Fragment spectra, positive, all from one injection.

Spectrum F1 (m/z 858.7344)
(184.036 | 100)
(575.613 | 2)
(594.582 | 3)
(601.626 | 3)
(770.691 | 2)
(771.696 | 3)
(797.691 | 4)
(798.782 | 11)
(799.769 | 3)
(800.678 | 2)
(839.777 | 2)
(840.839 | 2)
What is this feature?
Ion formula probably C50H101NO7P+. A better scan would help confirm this. It comes off at 1547 s.

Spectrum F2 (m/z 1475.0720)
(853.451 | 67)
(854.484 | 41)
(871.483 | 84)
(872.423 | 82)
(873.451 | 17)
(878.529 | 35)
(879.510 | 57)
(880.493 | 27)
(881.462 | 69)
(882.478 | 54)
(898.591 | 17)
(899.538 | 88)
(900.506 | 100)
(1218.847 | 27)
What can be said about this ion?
Ion formula probably C81H154NO17P2+. A better scan would help confirm this. Some main peaks are unassigned, so the spectrum may be mixed. It comes off at 1554 s.

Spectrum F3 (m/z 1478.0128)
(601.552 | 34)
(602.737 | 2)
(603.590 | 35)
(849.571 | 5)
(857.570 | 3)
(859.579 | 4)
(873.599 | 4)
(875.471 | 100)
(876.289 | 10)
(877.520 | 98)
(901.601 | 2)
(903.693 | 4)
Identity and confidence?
Ion formula probably C81H148NaO17P2+. A better scan would help confirm this. Some main peaks are unassigned, so the spectrum may be mixed. It comes off at 1538 s.

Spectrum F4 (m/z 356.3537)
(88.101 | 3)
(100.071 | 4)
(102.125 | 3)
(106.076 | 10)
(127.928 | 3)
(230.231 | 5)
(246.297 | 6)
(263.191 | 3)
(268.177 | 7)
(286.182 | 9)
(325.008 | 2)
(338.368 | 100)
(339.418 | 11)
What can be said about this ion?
Ion formula C22H46NO2+; adduct and structure open. Some main peaks are unassigned, so the spectrum may be mixed. It comes off at 1539 s.

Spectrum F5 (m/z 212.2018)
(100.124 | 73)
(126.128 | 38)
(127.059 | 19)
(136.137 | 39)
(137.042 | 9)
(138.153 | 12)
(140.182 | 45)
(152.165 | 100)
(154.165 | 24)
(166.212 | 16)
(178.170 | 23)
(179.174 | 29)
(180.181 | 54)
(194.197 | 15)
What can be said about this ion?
Ion formula probably C13H26NO+. Some main peaks are unassigned, so the spectrum may be mixed. It comes off at 1541 s.

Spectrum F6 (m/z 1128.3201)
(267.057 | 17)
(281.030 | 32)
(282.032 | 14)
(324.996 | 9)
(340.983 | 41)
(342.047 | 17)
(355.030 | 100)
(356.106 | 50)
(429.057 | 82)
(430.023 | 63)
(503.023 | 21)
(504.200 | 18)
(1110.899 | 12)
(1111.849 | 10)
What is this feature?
Likely siloxane background ion. A better scan would help confirm this. It comes off at 1540 s.

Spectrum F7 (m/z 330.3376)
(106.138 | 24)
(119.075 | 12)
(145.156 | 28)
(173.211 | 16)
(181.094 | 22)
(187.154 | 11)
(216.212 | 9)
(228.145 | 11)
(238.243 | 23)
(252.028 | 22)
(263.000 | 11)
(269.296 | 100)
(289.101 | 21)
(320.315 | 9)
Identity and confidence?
Ion formula probably C20H44NO2+. Some main peaks are unassigned, so the spectrum may be mixed. It comes off at 1542 s.

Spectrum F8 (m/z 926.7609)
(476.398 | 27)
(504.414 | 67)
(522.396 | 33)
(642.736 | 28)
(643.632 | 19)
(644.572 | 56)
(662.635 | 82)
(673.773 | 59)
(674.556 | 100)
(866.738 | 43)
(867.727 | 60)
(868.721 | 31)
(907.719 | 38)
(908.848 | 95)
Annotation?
Ion formula probably C54H105NO8P+. Another ion of the same compound would help confirm this. It comes off at 1552 s.

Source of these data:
Source: Homo sapiens
Acquired on: LTQ Orbitrap Velos
Preparation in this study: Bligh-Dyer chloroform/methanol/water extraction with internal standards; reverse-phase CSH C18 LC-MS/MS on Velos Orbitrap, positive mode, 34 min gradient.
Material: cells
Treatment: GFP plasmid
Time: 48 h
Strain: HEK293T
Data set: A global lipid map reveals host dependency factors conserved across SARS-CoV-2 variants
